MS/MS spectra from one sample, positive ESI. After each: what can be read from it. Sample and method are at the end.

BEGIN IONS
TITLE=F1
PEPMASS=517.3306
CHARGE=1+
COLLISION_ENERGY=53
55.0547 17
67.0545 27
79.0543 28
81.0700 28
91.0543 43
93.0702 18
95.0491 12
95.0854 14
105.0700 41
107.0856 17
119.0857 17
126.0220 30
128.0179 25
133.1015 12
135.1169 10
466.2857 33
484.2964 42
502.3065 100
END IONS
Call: Ion C26H49N2O6S+, likely [M+NH4]+ of C26H45NO6S; structure open. Confidence 0.74. RT 252 s.
Ranked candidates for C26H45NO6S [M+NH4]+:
  Taurodeoxycholic acid, CC(CCC(=O)NCCS(=O)(=O)O)C1CCC2C3CCC4CC(O)CCC4(C)C3CC(O)C12C: 11%
  not listed: 89%
Fragment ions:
  55.0547 C4H7+
  67.0545 C5H7+
  79.0543 C6H7+
  81.0700 C6H9+
  91.0543 C7H7+
  93.0702 C7H9+
  95.0491 C6H7O+
  95.0854 C7H11+
  105.0700 C8H9+
  107.0856 C8H11+
  119.0857 C9H11+
  126.0220 C2H8NO3S+
  133.1015 C10H13+
  135.1169 C10H15+
  466.2857 C25H42N2O4S+•
  484.2964 C25H44N2O5S+•
  502.3065 C25H46N2O6S+•

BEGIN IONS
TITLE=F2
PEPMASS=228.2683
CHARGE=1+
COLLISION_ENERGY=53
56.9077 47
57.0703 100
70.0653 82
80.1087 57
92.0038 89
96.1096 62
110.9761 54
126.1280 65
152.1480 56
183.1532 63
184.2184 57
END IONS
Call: Best ion formula, uncertain: C15H34N+. Some main peaks are unassigned, so the spectrum may be mixed. RT 220 s.

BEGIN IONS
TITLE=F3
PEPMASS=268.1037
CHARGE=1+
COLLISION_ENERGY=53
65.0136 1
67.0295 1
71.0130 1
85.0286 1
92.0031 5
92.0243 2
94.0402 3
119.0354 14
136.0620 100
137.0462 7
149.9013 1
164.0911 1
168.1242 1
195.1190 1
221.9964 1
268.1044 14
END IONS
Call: Likely Adenosine, Nc1ncnc2c1ncn2C1OC(CO)C(O)C1O (C10H13N5O4, [M+H]+). Class: Purine nucleosides. Confidence 0.84. RT 252 s.
Ranked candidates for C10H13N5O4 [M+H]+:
  Adenosine, Nc1ncnc2c1ncn2C1OC(CO)C(O)C1O: 84%
  not listed: 16%
Fragment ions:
  119.0354 C5H3N4+
  136.0620 C5H6N5+ protonated adenine
  137.0462 C5H5N4O+
  268.1044 C10H14N5O4+ (precursor)

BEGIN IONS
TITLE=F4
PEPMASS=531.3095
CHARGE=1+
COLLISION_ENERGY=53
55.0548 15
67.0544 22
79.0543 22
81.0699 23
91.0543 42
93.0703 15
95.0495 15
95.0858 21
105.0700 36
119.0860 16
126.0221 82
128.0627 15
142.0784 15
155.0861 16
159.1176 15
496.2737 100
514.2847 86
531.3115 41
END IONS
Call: Best ion formula, uncertain: C26H47N2O7S+. The call may need more than this one scan. Confidence 0.73. RT 219 s.
Ranked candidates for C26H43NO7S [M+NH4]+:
  CC(CCC(=O)NCCS(=O)(=O)O)C1CCC2C3C(=O)C(O)C4CC(O)CCC4(C)C3CCC12C (in silico): 9%
  7-oxo-taurodeoxycholate, CC(CCC(=O)NCCS(=O)(=O)O)C1CCC2C3C(=O)CC4CC(O)CCC4(C)C3CC(O)C12C: 9%
  not listed: 82%
Fragment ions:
  55.0548 C4H7+
  67.0544 C5H7+
  79.0543 C6H7+
  81.0699 C6H9+
  91.0543 C7H7+
  93.0703 C7H9+
  95.0495 C6H7O+
  95.0858 C7H11+
  105.0700 C8H9+
  119.0860 C9H11+
  126.0221 C2H8NO3S+
  128.0627 C10H8+•
  142.0784 C11H10+•
  155.0861 C12H11+
  159.1176 C12H15+
  496.2737 C26H42NO6S+ (H2O + NH3 lost)
  514.2847 C26H44NO7S+ (NH3 lost)
  531.3115 C26H47N2O7S+ (precursor)

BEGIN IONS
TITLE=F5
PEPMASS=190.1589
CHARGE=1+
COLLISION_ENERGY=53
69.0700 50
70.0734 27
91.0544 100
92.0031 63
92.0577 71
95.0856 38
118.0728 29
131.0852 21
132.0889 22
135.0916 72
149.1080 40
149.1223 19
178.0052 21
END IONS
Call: Ion formula C13H20N+; adduct and structure open. A better scan would help confirm this. Some main peaks are unassigned, so the spectrum may be mixed. RT 242 s.

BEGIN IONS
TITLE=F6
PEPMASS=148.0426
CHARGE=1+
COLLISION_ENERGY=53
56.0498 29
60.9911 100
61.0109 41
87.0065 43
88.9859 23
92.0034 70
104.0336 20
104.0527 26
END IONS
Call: Best ion formula, uncertain: C5H10NO2S+. A better scan would help confirm this. Some main peaks are unassigned, so the spectrum may be mixed. RT 226 s.

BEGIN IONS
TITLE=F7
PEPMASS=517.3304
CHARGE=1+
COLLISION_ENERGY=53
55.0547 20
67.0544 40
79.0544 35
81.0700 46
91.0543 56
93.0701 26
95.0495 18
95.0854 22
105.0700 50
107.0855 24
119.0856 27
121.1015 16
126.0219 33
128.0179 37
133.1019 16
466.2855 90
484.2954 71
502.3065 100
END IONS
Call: Ion C26H49N2O6S+, likely [M+NH4]+ of C26H45NO6S; structure open. Confidence 0.74. RT 229 s.
Ranked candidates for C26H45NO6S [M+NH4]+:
  Taurodeoxycholic acid, CC(CCC(=O)NCCS(=O)(=O)O)C1CCC2C3CCC4CC(O)CCC4(C)C3CC(O)C12C: 11%
  not listed: 89%
Fragment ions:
  55.0547 C4H7+
  67.0544 C5H7+
  79.0544 C6H7+
  81.0700 C6H9+
  91.0543 C7H7+
  93.0701 C7H9+
  95.0495 C6H7O+
  95.0854 C7H11+
  105.0700 C8H9+
  107.0855 C8H11+
  119.0856 C9H11+
  121.1015 C9H13+
  126.0219 C2H8NO3S+
  133.1019 C10H13+
  466.2855 C25H42N2O4S+•
  502.3065 C25H46N2O6S+•

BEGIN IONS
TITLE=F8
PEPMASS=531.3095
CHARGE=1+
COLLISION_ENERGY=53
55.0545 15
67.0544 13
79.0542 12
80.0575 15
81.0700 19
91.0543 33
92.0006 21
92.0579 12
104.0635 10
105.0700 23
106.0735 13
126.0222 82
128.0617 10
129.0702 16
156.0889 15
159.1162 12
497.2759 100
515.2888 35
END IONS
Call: Best ion formula, uncertain: C26H47N2O7S+. This ion alone may not settle the call. Confidence 0.60. RT 249 s.
Fragment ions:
  55.0545 C4H7+
  67.0544 C5H7+
  79.0542 C6H7+
  81.0700 C6H9+
  91.0543 C7H7+
  92.0006 C4N2O+•
  105.0700 C8H9+
  126.0222 C2H8NO3S+
  128.0617 C10H8+•
  129.0702 C10H9+
  159.1162 C12H15+

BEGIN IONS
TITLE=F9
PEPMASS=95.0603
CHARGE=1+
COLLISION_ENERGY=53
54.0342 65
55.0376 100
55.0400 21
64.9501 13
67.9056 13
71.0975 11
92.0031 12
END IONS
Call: Ion formula C5H7N2+; adduct and structure open. A better scan would help confirm this. Some main peaks are unassigned, so the spectrum may be mixed. RT 230 s.

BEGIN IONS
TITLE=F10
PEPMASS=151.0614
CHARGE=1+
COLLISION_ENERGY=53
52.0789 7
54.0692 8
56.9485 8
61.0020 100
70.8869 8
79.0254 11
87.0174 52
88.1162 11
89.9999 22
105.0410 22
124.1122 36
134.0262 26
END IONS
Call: Ion formula C6H7N4O+; adduct and structure open. A better scan would help confirm this. Some main peaks are unassigned, so the spectrum may be mixed. RT 223 s.

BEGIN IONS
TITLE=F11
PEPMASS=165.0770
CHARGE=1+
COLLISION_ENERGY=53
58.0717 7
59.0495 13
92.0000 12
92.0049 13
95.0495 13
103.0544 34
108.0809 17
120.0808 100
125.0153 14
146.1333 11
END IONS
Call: Ion formula C7H9N4O+; adduct and structure open. A better scan would help confirm this. Some main peaks are unassigned, so the spectrum may be mixed. RT 236 s.

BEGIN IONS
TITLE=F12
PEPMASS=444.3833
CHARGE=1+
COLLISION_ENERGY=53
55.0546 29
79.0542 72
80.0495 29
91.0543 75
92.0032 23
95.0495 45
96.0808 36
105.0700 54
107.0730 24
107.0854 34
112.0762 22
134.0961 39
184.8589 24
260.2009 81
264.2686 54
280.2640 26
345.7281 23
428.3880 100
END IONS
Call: Best ion formula, uncertain: C29H50NO2+. A better scan would help confirm this. Confidence 0.86. RT 249 s.
Fragment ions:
  55.0546 C4H7+
  79.0542 C6H7+
  80.0495 C5H6N+
  91.0543 C7H7+
  95.0495 C6H7O+
  96.0808 C6H10N+
  105.0700 C8H9+
  107.0730 C7H9N+•
  107.0854 C8H11+
  112.0762 C6H10NO+
  134.0961 C9H12N+
  260.2009 C17H26NO+
  264.2686 C18H34N+
  280.2640 C18H34NO+

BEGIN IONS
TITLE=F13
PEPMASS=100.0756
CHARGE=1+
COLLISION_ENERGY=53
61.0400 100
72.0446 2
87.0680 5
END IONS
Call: Ion formula C5H10NO+; adduct and structure open. Some main peaks are unassigned, so the spectrum may be mixed. RT 245 s.

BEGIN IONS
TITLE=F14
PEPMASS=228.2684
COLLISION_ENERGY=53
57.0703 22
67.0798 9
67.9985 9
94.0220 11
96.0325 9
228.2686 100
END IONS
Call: Ion formula C15H34N+; adduct and structure open. RT 226 s.

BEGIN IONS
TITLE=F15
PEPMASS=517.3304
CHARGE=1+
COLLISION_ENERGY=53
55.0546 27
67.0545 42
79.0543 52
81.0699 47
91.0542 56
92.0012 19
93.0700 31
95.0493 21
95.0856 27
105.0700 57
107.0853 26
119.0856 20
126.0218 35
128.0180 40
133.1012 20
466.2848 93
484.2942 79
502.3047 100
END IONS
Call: Best ion formula, uncertain: C26H49N2O6S+. Confidence 0.88. RT 229 s.
Fragment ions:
  55.0546 C4H7+
  67.0545 C5H7+
  79.0543 C6H7+
  81.0699 C6H9+
  91.0542 C7H7+
  92.0012 C4N2O+•
  93.0700 C7H9+
  95.0493 C6H7O+
  95.0856 C7H11+
  105.0700 C8H9+
  107.0853 C8H11+
  119.0856 C9H11+
  126.0218 C2H8NO3S+
  133.1012 C10H13+

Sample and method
Organism: Mus musculus
Mass spectrometer: Thermo Q Exactive Orbitrap
Preparation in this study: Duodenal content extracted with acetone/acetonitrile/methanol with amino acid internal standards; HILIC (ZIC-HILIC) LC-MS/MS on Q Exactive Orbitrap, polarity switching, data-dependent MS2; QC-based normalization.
Treatment: vehicle (saline)
Time: 4 h after injection
Material: duodenum intestinal content
This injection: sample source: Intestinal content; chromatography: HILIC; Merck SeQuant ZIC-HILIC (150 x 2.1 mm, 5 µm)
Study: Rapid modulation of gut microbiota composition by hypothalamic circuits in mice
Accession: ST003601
